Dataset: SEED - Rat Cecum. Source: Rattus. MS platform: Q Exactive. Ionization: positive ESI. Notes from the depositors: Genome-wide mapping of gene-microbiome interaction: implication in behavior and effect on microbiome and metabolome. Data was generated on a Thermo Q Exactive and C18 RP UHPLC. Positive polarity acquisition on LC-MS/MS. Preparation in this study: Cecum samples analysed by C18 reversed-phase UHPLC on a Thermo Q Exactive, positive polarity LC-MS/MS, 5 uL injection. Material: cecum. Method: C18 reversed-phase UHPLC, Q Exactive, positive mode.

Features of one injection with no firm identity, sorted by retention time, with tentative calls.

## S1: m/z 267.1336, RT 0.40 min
(267.1336 999) <C13H19N2O4+ precursor>,(136.0617 519),(84.0809 331) <C5H10N+>,(130.0864 193) <C6H12NO2+>,(101.0597 126) <C5H9O2+>,(96.0443 104) <C5H6NO+>,(167.0811 90) <C8H11N2O2+>,(197.0557 75) <C8H9N2O4+>,(55.0546 73) <C4H7+>,(126.0910 70) <C7H12NO+>
-> The ion is C13H19N2O4+. Another ion of the same compound would help confirm this.

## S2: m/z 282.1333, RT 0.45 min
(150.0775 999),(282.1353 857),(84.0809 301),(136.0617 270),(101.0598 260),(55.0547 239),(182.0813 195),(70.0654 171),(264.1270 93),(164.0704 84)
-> Fragments with one fitting formula: 150.0775 C6H8N5+, 136.0617 C5H6N5+, 101.0598 C5H9O2+, 84.0809 C5H10N+, 70.0654 C4H8N+, 55.0547 C4H7+. Formula: undetermined. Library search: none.

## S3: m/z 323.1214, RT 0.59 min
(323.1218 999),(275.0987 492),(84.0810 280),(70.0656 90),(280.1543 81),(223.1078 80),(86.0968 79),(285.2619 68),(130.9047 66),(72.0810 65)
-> Best ion formula, uncertain: C13H20N2NaO6+. Another ion of the same compound would help confirm this.
